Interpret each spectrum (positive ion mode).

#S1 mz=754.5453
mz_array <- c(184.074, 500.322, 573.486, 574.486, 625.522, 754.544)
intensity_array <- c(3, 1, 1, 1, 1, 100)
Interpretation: Neutral losses: C6H12O6 to 574.486. Formula candidates: C40H77NNaO10+ (score 0.30, explains 100%); C42H77NO8P+ (score 0.08, explains 100%). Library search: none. Retention 578 s.

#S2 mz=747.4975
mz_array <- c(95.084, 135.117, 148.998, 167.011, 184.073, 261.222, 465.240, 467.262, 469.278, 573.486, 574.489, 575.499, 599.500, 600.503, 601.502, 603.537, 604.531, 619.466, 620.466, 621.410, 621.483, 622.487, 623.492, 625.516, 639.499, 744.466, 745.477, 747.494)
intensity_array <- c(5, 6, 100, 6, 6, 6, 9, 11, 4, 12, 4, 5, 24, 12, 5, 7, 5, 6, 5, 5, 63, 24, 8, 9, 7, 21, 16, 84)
ion <- c(NA, "C10H15+", "C2H7NaO4P+", NA, NA, NA, NA, NA, NA, NA, NA, NA, NA, NA, NA, NA, NA, NA, NA, NA, NA, NA, NA, "C39H70NaO4+", NA, NA, NA, "C41H73NaO8P+ (precursor)")
Interpretation: [M+Na]+ of C41H73O8P; a weak lead is CCCCCC=CCC=CCCCCCCCC(=O)OCC(COP(=O)(O)OCC)OC(=O)CCCCCCCC=CCC=CCCCCC or something close to it. Likely class: Glycerophospholipids. Retention 588 s.
Possible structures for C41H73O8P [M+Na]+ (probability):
- CCCCCC=CCC=CCCCCCCCC(=O)OCC(COP(=O)(O)OCC)OC(=O)CCCCCCCC=CCC=CCCCCC, p=50%
- CCCC=CCC=CCCCCCCCC(=O)OCC(COP(=O)(O)OCC)OC(=O)CCCCCCCCCC=CCC=CCCCCC, p=7%
- CCCCC=CCC=CCCCCCCCC(=O)OCC(COP(=O)(O)OCC)OC(=O)CCCCCCCC=CCC=CCCCCCC, p=3%
- none of these, p=40%

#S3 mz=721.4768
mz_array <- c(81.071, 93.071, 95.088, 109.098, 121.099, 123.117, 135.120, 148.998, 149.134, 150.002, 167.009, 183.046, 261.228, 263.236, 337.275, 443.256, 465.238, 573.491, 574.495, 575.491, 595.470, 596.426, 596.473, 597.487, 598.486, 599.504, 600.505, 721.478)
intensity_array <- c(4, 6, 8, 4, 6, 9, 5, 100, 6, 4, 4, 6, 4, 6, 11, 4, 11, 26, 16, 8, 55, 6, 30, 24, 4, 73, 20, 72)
ion <- c("C6H9+", "C7H9+", NA, NA, NA, "C9H15+", NA, "C2H7NaO4P+", "C11H17+", NA, "C2H9NaO5P+", "C12H7O2+", NA, "C16H32NaO+", NA, NA, "C23H39NaO6P+", NA, NA, NA, NA, NA, NA, "C37H66NaO4+", NA, "C37H68NaO4+", NA, "C39H71NaO8P+ (precursor)")
Interpretation: C39H71NaO8P+; most likely C39H71O8P as [M+Na]+. No structure assigned. Likely class: Glycerophospholipids. Retention 589 s.
Possible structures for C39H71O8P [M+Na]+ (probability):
- CCC=CCC=CCC=CCCCCCCCC(=O)OC(COC(=O)CCCCCCCCCCCCCCC)COP(=O)(O)OCC, p=30%
- CCCCCC=CCCCCCCCC(=O)OCC(COP(=O)(O)OCC)OC(=O)CCCCCCCC=CCC=CCCCCCC, p=5%
- CCC=CCC=CCC=CCCCCCCCCCC(=O)OC(COC(=O)CCCCCCCCCCCCC)COP(=O)(O)OCC, p=4%
- none of these, p=61%

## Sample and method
Source given for the study: food metagenome
Mass spectrometer: maXis
Study design: Global FoodOmics survey of thousands of food and beverage samples, ethanol-extracted and profiled by untargeted LC-MS/MS. It includes a cider fermentation time series of apple juice and skin sampled over fermentation days across orchards and apple varieties.
Material: food
Extract: ethanol-water
Method: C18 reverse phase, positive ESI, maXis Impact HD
Title: GFOP - Food - Plate1-26;28
